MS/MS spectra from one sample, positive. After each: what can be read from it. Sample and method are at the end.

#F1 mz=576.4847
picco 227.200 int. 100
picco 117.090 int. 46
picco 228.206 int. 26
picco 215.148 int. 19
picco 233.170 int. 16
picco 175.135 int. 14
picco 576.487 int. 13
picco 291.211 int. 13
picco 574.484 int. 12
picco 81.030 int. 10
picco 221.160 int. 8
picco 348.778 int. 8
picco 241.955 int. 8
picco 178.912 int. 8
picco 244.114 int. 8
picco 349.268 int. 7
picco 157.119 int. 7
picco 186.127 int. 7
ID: Tentative composition C32H66NO7+. This scan alone may not settle the call. Confidence 0.75. tR 9.3 min.
Peak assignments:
117.090 C6H13O2+
175.135 C12H17N+•
186.127 C13H16N+
227.200 C14H27O2+
291.211 C22H27+
576.487 C32H66NO7+ precursor

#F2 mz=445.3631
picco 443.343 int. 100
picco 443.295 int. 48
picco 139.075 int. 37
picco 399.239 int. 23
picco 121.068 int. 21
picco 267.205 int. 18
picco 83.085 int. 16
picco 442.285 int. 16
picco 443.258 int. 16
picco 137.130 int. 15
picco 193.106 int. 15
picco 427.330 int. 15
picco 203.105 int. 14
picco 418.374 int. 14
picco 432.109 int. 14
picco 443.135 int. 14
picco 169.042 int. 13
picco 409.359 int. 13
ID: Fragments with one fitting formula: 83.085 C6H11+. tR 9.4 min.

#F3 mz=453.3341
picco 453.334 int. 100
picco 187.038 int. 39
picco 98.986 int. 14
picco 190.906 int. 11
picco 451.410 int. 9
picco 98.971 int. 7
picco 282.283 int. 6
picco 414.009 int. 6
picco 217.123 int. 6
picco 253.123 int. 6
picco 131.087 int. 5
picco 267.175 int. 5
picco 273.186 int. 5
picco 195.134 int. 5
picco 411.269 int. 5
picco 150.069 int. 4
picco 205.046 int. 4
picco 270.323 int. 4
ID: Tentative composition C23H50O6P+. tR 9.2 min.

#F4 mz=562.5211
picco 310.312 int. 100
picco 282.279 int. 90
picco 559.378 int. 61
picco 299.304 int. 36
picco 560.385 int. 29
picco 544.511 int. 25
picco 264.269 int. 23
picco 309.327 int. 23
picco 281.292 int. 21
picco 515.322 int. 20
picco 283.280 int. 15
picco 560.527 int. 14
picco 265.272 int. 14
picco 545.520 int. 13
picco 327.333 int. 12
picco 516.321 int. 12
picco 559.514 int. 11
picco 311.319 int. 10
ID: Composition C36H68NO3+; not identified further. This scan alone may not settle the call. tR 9.6 min.

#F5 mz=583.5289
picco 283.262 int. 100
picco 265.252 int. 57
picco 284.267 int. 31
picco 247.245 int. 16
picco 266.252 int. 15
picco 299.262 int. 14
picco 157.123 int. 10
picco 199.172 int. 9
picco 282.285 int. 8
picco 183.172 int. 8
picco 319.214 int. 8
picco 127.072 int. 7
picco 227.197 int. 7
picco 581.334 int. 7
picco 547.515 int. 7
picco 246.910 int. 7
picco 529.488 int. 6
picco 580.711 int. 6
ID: Likely formula C36H70O5 ([M+H]+, ion C36H71O5+). Likely class: Fatty Acyls. Confidence 0.70. tR 9.7 min.
Structure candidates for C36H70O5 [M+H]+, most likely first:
12-(12-hydroxyoctadecanoyloxy)octadecanoic acid, CCCCCCC(O)CCCCCCCCCCC(=O)OC(CCCCCC)CCCCCCCCCCC(=O)O, p=11%
12-(7-hydroxyoctadecanoyloxy)octadecanoic acid, CCCCCCCCCCCC(O)CCCCCC(=O)OC(CCCCCC)CCCCCCCCCCC(=O)O, p=10%
not listed, p=79%
Peak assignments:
157.123 C9H17O2+
265.252 C18H33O+
283.262 C18H35O2+

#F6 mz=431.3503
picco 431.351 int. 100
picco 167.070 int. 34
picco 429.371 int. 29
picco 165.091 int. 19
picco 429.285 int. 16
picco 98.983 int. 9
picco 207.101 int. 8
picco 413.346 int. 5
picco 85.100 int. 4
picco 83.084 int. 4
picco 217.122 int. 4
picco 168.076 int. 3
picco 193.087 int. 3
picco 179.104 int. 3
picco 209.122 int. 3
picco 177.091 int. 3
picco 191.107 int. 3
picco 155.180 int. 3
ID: Tentative composition C28H47O3+. This scan alone may not settle the call. tR 9.3 min.

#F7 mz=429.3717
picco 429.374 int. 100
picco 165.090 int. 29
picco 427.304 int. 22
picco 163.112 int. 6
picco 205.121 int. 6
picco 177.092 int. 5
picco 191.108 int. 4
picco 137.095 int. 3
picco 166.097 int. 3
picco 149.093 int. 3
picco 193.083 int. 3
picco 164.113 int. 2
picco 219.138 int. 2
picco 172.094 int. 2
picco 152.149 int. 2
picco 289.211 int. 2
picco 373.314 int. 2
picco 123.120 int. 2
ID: Fragments with one fitting formula: 166.097 C8H12N3O+. tR 9.4 min.

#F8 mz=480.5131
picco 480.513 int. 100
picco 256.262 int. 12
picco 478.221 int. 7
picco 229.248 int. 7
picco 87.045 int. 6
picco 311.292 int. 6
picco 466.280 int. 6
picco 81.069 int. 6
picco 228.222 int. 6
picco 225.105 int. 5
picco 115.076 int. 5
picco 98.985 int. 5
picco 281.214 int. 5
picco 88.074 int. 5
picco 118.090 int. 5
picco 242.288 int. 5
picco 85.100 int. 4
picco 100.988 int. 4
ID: Tentative composition C32H66NO+. This scan alone may not settle the call. tR 9.7 min.

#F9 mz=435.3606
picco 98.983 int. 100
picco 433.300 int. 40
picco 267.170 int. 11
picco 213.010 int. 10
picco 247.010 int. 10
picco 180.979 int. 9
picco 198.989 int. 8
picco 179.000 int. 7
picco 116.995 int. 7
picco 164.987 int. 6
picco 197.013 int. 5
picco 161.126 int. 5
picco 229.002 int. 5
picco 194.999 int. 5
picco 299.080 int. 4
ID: Tentatively Tris(2-ethylhexyl)phosphate, CCCCC(CC)COP(=O)(OCC(CC)CCCC)OCC(CC)CCCC (C24H51O4P, [M+H]+). Likely class: Organic phosphoric acids and derivatives. Confidence 0.63. tR 8.9 min.
Structure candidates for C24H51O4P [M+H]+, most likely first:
Tris(2-ethylhexyl)phosphate, CCCCC(CC)COP(=O)(OCC(CC)CCCC)OCC(CC)CCCC, p=63%
dodecyl dihexyl phosphate, CCCCCCCCCCCCOP(=O)(OCCCCCC)OCCCCCC, p=8%
trioctyl phosphate, CCCCCCCCOP(=O)(OCCCCCCCC)OCCCCCCCC, p=6%
didodecyl hydrogen phosphate, CCCCCCCCCCCCOP(=O)(O)OCCCCCCCCCCCC, p=3%
not listed, p=20%
Peak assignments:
98.983 H4O4P+
267.170 C12H28O4P+

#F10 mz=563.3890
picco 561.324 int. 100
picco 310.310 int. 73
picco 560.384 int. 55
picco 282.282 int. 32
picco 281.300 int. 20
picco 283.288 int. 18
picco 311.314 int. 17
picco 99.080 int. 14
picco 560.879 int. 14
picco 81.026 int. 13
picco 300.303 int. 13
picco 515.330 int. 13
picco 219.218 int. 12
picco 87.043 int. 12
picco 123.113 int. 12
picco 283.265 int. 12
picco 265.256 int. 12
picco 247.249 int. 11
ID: Fragments with one fitting formula: 99.080 C6H11O+. tR 9.1 min.

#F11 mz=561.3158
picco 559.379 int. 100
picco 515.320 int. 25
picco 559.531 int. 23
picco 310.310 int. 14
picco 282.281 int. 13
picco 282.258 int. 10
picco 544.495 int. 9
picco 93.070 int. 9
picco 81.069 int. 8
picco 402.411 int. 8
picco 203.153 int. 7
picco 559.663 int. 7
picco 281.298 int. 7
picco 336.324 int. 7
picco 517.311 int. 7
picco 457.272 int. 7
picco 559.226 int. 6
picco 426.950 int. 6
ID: Fragments with one fitting formula: 93.070 C7H9+. tR 9.7 min.

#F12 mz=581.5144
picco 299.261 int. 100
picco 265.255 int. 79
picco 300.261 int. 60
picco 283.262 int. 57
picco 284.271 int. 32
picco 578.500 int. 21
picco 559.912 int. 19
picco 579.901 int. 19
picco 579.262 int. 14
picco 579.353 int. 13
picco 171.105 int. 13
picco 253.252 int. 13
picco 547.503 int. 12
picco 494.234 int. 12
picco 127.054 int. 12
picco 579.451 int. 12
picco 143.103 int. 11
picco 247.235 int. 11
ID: Tentative composition C36H69O5+. Much of the strong signal is not assigned to this ion. tR 9.6 min.

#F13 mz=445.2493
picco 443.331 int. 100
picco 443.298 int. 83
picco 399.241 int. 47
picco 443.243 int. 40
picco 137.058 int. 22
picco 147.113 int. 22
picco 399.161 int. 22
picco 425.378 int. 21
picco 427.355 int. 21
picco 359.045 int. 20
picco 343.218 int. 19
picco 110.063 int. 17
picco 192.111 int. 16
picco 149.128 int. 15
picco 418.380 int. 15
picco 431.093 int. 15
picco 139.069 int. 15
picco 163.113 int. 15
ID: Fragments with one fitting formula: 149.128 C6H17N2O2+, 147.113 C6H15N2O2+. tR 9.6 min.

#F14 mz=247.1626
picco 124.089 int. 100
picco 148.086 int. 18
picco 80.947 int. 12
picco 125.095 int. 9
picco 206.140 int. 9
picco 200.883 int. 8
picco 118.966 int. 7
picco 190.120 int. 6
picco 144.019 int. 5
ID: Fragments with one fitting formula: 125.095 C8H13O+. tR 9.6 min.

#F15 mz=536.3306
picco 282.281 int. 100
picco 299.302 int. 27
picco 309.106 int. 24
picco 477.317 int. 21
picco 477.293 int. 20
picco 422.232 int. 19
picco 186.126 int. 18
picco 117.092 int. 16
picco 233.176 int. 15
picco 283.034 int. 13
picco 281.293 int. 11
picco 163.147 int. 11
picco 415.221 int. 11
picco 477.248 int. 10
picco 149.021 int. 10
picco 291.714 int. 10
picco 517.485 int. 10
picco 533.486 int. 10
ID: Fragments with one fitting formula: 163.147 C12H19+. tR 9.0 min.

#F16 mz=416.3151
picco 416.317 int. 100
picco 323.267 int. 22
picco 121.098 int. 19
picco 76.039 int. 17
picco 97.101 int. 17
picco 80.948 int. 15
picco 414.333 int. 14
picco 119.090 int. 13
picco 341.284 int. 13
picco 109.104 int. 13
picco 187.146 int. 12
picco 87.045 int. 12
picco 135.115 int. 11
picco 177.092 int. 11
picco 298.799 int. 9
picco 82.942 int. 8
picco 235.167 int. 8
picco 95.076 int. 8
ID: Tentative composition C26H42NO3+. This scan alone may not settle the call. tR 9.0 min.

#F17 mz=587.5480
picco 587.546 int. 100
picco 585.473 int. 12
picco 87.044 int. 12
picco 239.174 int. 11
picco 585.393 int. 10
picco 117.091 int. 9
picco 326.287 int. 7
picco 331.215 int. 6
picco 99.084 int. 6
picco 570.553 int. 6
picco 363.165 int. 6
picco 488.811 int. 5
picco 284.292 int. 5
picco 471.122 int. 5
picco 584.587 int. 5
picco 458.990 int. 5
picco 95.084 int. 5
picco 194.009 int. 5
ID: Tentative composition C36H72N2NaO2+. Another ion of the same compound would help confirm this. tR 9.1 min.

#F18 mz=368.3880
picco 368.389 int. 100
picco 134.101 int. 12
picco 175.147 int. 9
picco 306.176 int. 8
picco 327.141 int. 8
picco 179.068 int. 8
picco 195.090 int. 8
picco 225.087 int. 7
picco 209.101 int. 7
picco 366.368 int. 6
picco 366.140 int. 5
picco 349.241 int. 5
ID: Tentative composition C24H50NO+. This scan alone may not settle the call. tR 9.6 min.

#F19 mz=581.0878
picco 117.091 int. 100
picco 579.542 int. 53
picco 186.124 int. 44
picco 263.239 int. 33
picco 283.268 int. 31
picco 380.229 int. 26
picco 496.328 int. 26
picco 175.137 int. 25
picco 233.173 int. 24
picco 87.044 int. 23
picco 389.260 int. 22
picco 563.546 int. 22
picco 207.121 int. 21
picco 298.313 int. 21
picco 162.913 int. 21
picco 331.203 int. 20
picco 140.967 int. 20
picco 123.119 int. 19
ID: Tentative composition C14H31O20P2+. tR 9.3 min.

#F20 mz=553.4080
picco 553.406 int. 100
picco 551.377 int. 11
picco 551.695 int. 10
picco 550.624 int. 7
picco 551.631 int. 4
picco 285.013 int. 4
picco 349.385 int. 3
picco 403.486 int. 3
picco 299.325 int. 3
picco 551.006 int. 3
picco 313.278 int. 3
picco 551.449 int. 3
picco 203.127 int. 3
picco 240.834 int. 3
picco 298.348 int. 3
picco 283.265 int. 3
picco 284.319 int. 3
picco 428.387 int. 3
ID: Tentative composition C30H58NaO7+. Another ion of the same compound would help confirm this. tR 8.9 min.

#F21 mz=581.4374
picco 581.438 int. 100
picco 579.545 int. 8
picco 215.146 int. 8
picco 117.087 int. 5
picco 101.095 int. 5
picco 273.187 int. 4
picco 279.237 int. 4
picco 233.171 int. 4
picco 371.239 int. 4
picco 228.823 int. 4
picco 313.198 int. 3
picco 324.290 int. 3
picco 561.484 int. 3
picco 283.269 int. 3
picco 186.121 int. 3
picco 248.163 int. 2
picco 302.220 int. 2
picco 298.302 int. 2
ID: Tentative composition C32H62NaO7+. This scan alone may not settle the call. tR 9.3 min.

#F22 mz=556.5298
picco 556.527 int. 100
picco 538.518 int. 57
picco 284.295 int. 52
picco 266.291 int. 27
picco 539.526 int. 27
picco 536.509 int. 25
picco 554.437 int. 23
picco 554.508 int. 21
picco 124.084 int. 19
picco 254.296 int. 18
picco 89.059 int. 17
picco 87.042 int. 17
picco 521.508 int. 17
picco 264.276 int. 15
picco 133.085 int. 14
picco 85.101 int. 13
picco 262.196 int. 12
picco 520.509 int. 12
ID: Likely formula C34H69NO4 ([M+H]+, ion C34H70NO4+). tR 9.5 min.

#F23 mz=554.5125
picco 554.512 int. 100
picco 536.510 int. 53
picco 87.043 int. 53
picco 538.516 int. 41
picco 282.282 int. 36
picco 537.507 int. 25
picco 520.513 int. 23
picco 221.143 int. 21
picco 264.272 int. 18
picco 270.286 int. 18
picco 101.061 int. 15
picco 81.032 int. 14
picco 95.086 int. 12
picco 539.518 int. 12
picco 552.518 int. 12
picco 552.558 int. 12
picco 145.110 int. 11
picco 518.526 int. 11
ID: Composition C34H68NO4+; not identified further. This scan alone may not settle the call. tR 9.4 min.

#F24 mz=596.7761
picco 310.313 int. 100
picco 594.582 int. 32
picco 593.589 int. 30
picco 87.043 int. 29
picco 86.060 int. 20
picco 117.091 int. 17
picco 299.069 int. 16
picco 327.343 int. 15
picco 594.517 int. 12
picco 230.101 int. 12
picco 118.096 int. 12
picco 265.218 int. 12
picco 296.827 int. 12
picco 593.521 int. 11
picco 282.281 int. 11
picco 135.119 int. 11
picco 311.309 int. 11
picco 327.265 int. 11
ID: Fragments with one fitting formula: 117.091 C6H13O2+, 86.060 C4H8NO+. tR 9.1 min.

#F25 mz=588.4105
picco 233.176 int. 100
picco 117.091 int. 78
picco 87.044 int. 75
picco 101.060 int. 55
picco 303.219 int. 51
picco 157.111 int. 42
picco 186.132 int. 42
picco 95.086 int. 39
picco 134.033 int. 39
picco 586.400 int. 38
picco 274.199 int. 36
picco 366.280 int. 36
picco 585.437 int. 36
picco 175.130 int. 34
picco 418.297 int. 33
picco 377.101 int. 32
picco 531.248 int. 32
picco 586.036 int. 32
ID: Fragments with one fitting formula: 117.091 C6H13O2+, 87.044 C4H7O2+. tR 9.3 min.

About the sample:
Sample origin: Homo sapiens
Acquired on: maXis
Study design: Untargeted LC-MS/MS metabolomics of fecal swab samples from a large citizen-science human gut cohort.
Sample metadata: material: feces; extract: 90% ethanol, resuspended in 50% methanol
Data set: AmericanGut3K dataset
Accession: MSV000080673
